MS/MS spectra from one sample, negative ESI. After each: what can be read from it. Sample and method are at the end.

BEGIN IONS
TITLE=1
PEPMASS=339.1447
59.0138 999 C2H3O2-
71.8829 196
116.9179 191
END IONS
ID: Ion formula probably C17H23O7-. The spectrum may be mixed. tR 52 s. CE 30.

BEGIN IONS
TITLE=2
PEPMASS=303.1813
58.0518 122
59.0139 999 C2H3O2-
68.9173 105
69.0952 105
71.0500 120 C4H7O-
87.0091 146 C3H3O3-
213.0477 103
284.9720 687
END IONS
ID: Ion formula probably C15H27O6-. A better scan would help confirm this. The spectrum may be mixed. tR 52 s. CE 30.

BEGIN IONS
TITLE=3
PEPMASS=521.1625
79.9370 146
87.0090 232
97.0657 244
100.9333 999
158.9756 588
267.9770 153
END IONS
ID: Unassigned. tR 52 s. CE 30.

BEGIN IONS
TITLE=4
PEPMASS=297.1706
59.0138 999 C2H3O2-
253.2203 174
END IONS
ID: The ion is C16H25O5-. A better scan would help confirm this. The spectrum may be mixed. tR 52 s. CE 30.

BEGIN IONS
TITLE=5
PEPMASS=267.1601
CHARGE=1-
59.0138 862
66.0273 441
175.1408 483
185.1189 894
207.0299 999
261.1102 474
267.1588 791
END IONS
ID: Ion formula probably C15H23O4-. A better scan would help confirm this. The spectrum may be mixed. tR 52 s. CE 30.

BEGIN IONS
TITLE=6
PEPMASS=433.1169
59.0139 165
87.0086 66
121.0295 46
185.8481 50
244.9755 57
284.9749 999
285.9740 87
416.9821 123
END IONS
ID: No confident match or formula. The spectrum may be mixed. tR 53 s. CE 30.

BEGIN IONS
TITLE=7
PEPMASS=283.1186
57.0346 232 C3H5O-
59.0137 999 C2H3O2-
69.9860 147
83.0502 164 C5H7O-
199.1339 219 C11H19O3- (C3O3 lost)
201.0262 419
239.1671 161
END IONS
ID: Ion formula probably C14H19O6-. The spectrum may be mixed. tR 53 s. CE 30.

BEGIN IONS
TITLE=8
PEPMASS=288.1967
59.0138 999 C2H3O2-
203.9752 76
227.9741 102
253.7626 78
288.1973 655 C18H26NO2- precursor
END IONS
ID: [M-H]- of C18H27NO2; best candidate, uncertain: Caramiphen, CCN(CC)CCOC(=O)C1(c2ccccc2)CCCC1. The spectrum may be mixed. tR 53 s. CE 30.
Structure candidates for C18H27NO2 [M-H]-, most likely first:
- Caramiphen, CCN(CC)CCOC(=O)C1(c2ccccc2)CCCC1 60%
- none of these 40%

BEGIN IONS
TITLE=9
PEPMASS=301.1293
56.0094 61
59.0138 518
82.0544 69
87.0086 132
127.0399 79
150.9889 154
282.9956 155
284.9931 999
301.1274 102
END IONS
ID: Ion formula probably C14H21O7-. A better scan would help confirm this. The spectrum may be mixed. tR 53 s. CE 30.

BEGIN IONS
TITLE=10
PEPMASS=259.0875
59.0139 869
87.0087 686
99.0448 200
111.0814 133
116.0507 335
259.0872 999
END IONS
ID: Tentative formulas, best first: C9H15N4O3S- 0.10. The spectrum may be mixed. tR 53 s. CE 30.

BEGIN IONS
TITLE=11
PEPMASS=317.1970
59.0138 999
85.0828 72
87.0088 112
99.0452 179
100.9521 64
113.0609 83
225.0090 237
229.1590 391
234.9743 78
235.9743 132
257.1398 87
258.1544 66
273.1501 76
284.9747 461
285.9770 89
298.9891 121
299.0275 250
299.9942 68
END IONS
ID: Ion formula probably C16H29O6-. The spectrum may be mixed. tR 53 s. CE 30.

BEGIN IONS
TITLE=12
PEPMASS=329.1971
59.0139 999 C2H3O2-
87.0092 172 C3H3O3-
96.1065 141
96.1172 104
107.0701 131
222.8993 122
298.0993 121
END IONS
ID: Ion formula probably C17H29O6-. A better scan would help confirm this. The spectrum may be mixed. tR 53 s. CE 30.

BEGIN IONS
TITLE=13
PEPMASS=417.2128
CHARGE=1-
51.7049 121
51.7667 117
52.9151 133
59.0139 999 C2H3O2-
72.1396 136
373.8401 161
END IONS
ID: The ion is C20H33O9-. A better scan would help confirm this. The spectrum may be mixed. tR 53 s. CE 30.

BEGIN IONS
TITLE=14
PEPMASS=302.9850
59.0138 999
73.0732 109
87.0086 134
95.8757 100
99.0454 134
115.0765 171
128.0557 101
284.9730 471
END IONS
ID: Unassigned. The spectrum may be mixed. tR 53 s. CE 30.

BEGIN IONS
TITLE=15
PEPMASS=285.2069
59.0138 999 C2H3O2-
87.0088 78 C3H3O3- (C13H26O lost)
225.0078 125
285.2054 317 C16H29O4- precursor
END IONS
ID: Ion C16H29O4-, likely [M-H]- of C16H30O4; structure open. The spectrum may be mixed. tR 54 s. CE 30.

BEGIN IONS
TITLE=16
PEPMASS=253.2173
171.1023 170
201.8225 105
209.1555 604 C13H21O2- (C3H8 lost)
210.1582 121
221.0526 97
249.8235 111
253.2165 999 C16H29O2- precursor
END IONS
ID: Ion C16H29O2-, likely [M-H]- of C16H30O2; structure open. The spectrum may be mixed. tR 54 s. CE 30.

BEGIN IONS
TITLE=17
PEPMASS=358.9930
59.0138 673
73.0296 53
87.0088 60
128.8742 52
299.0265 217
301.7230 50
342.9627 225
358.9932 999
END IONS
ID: Tentative formulas, best first: C13H12ClN2O4S2- 0.23. The spectrum may be mixed. tR 54 s. CE 30.

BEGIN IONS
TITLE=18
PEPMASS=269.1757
59.0139 818 C2H3O2-
72.9929 228 C2HO3- (C13H24O lost)
153.1071 204
188.8810 201
251.1659 271 C15H23O3- (H2O lost)
269.1757 999 C15H25O4- precursor
END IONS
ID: Ion C15H25O4-, likely [M-H]- of C15H26O4; structure open. The spectrum may be mixed. tR 55 s. CE 30.

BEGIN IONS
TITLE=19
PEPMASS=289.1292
59.0138 999 C2H3O2-
74.1163 124
77.5326 106
157.6453 113
159.0673 132
289.1323 185 C13H21O7- precursor
END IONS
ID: The ion is C13H21O7-. A better scan would help confirm this. tR 55 s. CE 30.

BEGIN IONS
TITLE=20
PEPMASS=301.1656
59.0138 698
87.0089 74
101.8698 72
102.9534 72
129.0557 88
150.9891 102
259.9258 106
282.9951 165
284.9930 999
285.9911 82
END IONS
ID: Ion formula probably C15H25O6-. The spectrum may be mixed. tR 55 s. CE 30.

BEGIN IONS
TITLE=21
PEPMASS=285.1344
59.0138 999 C2H3O2-
87.0089 58 C3H3O3- (C11H18O3 lost)
225.0086 132
END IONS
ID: Ion formula probably C14H21O6-. A better scan would help confirm this. The spectrum may be mixed. tR 55 s. CE 30.

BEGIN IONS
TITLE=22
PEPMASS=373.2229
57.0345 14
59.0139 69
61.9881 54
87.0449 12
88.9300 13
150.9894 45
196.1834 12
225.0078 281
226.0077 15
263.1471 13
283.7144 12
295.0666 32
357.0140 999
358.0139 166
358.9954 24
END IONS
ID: Ion formula probably C19H33O7-. This ion alone may not settle the call. Much of the strong signal is not assigned to this ion. The spectrum may be mixed. tR 55 s. CE 30.

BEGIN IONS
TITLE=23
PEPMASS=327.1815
59.0138 999 C2H3O2-
66.9376 205
99.0456 222 C5H7O2-
146.8451 243
205.9617 225
223.1287 210
END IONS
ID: The ion is C17H27O6-. A better scan would help confirm this. The spectrum may be mixed. tR 55 s. CE 30.

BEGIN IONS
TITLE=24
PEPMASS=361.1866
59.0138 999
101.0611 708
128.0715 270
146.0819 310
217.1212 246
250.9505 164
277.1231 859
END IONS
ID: Ion formula probably C17H29O8-. A better scan would help confirm this. The spectrum may be mixed. tR 55 s. CE 30.

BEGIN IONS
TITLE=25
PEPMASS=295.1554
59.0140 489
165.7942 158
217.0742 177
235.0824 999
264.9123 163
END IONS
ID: The ion is C16H23O5-. A better scan would help confirm this. The spectrum may be mixed. tR 55 s. CE 30.

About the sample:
Organism: Caenorhabditis elegans
Instrument: Thermo Orbitrap ID-X Tribrid
Study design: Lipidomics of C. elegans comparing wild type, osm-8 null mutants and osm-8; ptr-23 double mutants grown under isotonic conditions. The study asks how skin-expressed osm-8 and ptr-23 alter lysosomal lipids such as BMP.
Medium: NGM plates with OP50, 51 mM NaCl
Method: negative mode lipidomics, C18
Time: day 1 adult
Genotype: wild type
Material: whole worms (day 1 adults)
Study: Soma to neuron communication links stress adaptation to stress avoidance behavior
